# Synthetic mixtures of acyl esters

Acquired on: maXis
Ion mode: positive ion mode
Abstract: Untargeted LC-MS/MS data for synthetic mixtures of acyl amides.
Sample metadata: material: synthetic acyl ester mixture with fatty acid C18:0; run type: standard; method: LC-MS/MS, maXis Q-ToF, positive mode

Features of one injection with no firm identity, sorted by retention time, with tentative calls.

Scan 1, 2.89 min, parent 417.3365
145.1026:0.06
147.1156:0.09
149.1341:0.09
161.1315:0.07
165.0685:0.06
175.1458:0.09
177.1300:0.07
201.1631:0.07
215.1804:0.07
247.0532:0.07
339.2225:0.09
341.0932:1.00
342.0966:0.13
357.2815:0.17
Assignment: Likely formula C27H44O3 ([M+H]+, ion C27H45O3+). Much of the strong signal is not assigned to this ion.

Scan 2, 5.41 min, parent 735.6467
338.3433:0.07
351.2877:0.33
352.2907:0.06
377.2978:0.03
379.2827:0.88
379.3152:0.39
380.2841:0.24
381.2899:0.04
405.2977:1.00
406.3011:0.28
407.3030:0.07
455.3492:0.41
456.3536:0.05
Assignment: Ion formula probably C44H88NaO6+. This ion alone may not settle the call. Much of the strong signal is not assigned to this ion.

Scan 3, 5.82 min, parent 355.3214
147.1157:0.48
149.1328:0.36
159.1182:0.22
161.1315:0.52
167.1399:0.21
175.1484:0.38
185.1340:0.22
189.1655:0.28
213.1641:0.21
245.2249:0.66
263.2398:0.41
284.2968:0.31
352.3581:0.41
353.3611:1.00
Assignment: Fragments with one fitting formula: 149.1328 C11H17+. No formula scored well. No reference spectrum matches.

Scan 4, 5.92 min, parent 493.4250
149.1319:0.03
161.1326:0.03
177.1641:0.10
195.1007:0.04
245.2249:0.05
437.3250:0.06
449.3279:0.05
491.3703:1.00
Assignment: Composition C31H57O4+; not identified further. A better scan would help confirm this. Much of the strong signal is not assigned to this ion.

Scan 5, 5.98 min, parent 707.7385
352.3584:0.03
354.3729:1.00 C23H48NO+
355.2631:0.29
355.3769:0.25
356.2672:0.12
356.3795:0.04
Assignment: [2M+H]+ of C23H47NO; a weak lead is amylamine-C18:0, CCCCCCCCCCCCCCCCCC(=O)NCCCCC or something close to it. This ion alone may not settle the call. (p = 0.52)

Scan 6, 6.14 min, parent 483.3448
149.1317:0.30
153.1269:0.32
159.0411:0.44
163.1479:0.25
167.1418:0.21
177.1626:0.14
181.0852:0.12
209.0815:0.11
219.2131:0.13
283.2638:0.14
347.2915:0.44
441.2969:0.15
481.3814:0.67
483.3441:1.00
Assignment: Precursor loses C3H6 to 441.2969. Fragments with one fitting formula: 163.1479 C12H19+, 149.1317 C11H17+. No formula scored well. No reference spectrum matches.

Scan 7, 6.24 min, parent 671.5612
199.1468:0.07
213.1645:0.08 C16H21+
227.1413:0.08
227.1805:0.06
245.1530:0.22 C16H21O2+
246.1545:0.06
319.2451:0.11
337.2529:0.31 C24H33O+
355.2644:1.00 C24H35O2+
356.2694:0.16
357.2831:0.06
397.3102:0.81 C27H41O2+
398.3152:0.25
669.5035:0.23
Assignment: Likely formula C43H74O5 ([M+H]+, ion C43H75O5+). Likely class: Steroids and steroid derivatives. (p = 0.82).
Chance of each structure for C43H74O5 [M+H]+: CCCCCCCCCC=CCCCCCCCC(=O)OC1CCC2(C)C(CCC3C2CC(O)C2(C)C(C(C)CCC(=O)O)CCC32)C1, p=0.19 | other, p=0.81

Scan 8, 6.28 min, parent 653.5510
199.1483:0.16 C15H19+
209.1312:0.12
227.1431:0.20 C16H19O+
227.1801:0.19 C17H23+
245.1539:0.37 C16H21O2+
299.2011:0.11 C20H27O2+
319.2455:0.13
337.2529:0.31 C24H33O+
355.2616:0.82 C24H35O2+
356.2687:0.22
397.3103:1.00 C27H41O2+
398.3140:0.33
651.4423:0.14
651.4888:0.14
Assignment: Ion formula probably C43H73O4+. (p = 0.61).
Chance of each structure for C43H76O6 [M+H-2H2O]+: CCCCCCCCCCCCCCCCCCC(=O)OC1CCC2(C)C(C1)CC(O)C1C2CC(O)C2(C)C(C(C)CCC(=O)O)CCC12, p=0.24 | other, p=0.76

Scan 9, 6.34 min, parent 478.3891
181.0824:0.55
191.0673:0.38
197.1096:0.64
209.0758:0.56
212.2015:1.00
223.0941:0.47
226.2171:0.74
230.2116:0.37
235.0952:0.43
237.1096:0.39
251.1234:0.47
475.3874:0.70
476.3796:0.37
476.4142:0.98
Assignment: Composition C29H52NO4+; not identified further. Much of the strong signal is not assigned to this ion.

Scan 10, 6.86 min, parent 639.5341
145.1006:0.04
159.1153:0.03
199.1476:0.03
213.1647:0.04
227.1774:0.05
245.1540:0.07 C16H21O2+
247.1684:0.06 C16H23O2+
259.1692:0.05 C17H23O2+
261.1838:0.04
273.1836:0.04 C18H25O2+
337.2536:0.04
355.2093:0.11
355.2639:1.00 C24H35O2+
356.2667:0.24
Assignment: Ion formula probably C42H71O4+. (p = 0.50)

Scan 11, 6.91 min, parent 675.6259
337.2559:0.04
349.3080:1.00 C21H42NaO2+
350.3105:0.21
351.3153:0.04
355.2652:0.33
356.2666:0.10
373.2683:0.04
Assignment: Ion formula probably C42H84NaO4+. (p = 0.78)

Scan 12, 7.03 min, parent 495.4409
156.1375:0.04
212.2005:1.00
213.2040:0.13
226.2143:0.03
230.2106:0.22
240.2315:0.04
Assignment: Composition C31H59O4+; not identified further. Much of the strong signal is not assigned to this ion.

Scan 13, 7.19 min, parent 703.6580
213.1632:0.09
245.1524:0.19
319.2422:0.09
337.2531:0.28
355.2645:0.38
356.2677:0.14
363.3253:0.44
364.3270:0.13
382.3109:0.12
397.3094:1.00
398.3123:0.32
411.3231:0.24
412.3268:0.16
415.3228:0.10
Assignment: No formula scored well. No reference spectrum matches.

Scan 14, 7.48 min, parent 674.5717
181.0821:0.05
213.1648:0.08
245.1544:0.05 C16H21O2+
247.1725:0.09
273.1820:0.05
337.2546:0.05
355.2639:1.00 C24H35O2+
356.2695:0.33
373.2792:0.04
391.2804:0.18
395.2543:0.21
465.3200:0.09
547.3929:0.05
671.5229:0.05
Assignment: Ion formula probably C42H76NO5+. Likely class: Steroids and steroid derivatives. (p = 0.82)

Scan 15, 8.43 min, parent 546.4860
184.1713:0.01
240.2328:0.06 C15H30NO+
241.2382:0.01
262.2137:0.11 C15H29NNaO+
263.2140:0.01
281.2059:0.01
546.4869:1.00 C33H65NNaO3+ (precursor)
Assignment: Likely formula C33H65NO3 ([M+Na]+, ion C33H65NNaO3+). Likely class: Fatty Acyls. This ion alone may not settle the call. (p = 0.86)

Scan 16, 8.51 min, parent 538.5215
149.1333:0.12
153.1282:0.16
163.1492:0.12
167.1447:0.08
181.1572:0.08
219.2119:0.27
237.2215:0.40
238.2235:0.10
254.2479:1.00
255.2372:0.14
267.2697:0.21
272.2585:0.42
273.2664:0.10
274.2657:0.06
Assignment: Ranked ion formulas (unconfirmed): C34H68NO3+ (score 0.28, explains 44%). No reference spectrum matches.

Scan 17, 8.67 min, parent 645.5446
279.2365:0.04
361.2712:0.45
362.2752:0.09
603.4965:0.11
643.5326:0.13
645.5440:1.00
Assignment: Ion formula probably C41H73O5+.

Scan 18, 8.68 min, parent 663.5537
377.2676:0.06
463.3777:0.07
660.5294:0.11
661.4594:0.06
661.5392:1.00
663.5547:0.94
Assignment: Reads as inorganic or metal-containing ion. (p = 0.65)

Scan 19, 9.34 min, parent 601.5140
179.0985:0.02
181.0842:0.02 C8H14NaO3+
195.0986:0.02 C9H16NaO3+
237.1092:0.02 C11H18NaO4+
239.1261:0.01 C11H20NaO4+
347.2919:0.14 C21H40NaO2+
348.2910:0.01
601.5165:1.00 C37H70NaO4+ (precursor)
Assignment: [M+Na]+ of C37H70O4; a weak lead is 9-[(Z)-octadec-9-enoyl]oxynonadecanoic acid, CCCCCCCCC=CCCCCCCCC(=O)OC(CCCCCCCCCC)CCCCCCCC(=O)O or something close to it. Likely class: Fatty Acyls. This ion alone may not settle the call. (p = 0.50)

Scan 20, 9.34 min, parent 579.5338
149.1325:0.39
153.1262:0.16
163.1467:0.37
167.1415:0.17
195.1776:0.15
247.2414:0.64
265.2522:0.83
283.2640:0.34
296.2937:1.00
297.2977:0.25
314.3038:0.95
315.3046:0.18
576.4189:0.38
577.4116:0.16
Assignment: Composition C37H71O4+; not identified further.

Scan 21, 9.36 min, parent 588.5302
156.1364:0.04
181.0843:0.04 C8H14NaO3+
197.0717:0.04
209.0723:0.04
304.2586:0.15
305.2636:0.07
308.2926:0.38 C18H39NNaO+
309.2906:0.04
310.3130:0.04
332.2961:0.06
588.5295:1.00 C36H71NNaO3+ (precursor)
Assignment: Ion formula probably C36H71NNaO3+. This ion alone may not settle the call. (p = 0.74)

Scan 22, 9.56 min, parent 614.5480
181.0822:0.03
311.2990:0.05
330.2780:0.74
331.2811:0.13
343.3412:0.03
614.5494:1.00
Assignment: Ion formula probably C38H73NNaO3+. This ion alone may not settle the call. (p = 0.87)

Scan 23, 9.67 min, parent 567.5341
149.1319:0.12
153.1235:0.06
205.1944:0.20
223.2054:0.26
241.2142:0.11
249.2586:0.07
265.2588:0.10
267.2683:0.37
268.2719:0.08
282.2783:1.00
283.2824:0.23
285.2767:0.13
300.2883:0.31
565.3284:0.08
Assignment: Composition C36H71O4+; not identified further. Much of the strong signal is not assigned to this ion.

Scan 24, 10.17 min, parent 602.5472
195.0975:0.02
296.2957:0.09 C19H38NO+
308.2925:0.03 C18H39NNaO+
318.2753:0.05 C19H37NNaO+
320.2784:0.02
321.2176:0.02
329.1617:0.03
347.2923:0.05 C21H40NaO2+
602.5485:1.00 C37H73NNaO3+ (precursor)
Assignment: Ion formula probably C37H73NNaO3+. This ion alone may not settle the call. (p = 0.83)

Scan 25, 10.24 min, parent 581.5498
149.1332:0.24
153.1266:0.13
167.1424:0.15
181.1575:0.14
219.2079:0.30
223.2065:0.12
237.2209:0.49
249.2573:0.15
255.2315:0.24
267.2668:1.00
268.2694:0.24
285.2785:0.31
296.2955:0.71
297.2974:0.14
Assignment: Composition C37H73O4+; not identified further.

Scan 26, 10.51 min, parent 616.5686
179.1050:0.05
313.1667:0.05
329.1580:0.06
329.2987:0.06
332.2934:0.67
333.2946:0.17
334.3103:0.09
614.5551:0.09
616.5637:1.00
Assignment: Ranked ion formulas (unconfirmed): C40H74NO3+ (score 0.19, explains 49%). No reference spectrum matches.

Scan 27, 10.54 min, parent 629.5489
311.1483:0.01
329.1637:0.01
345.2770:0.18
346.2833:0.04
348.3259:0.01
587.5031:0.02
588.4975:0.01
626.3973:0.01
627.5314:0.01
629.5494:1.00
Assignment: Precursor loses C3H6 to 587.5031. Ranked ion formulas (unconfirmed): C36H73N2O6+ (score 0.09, explains 67%). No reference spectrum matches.
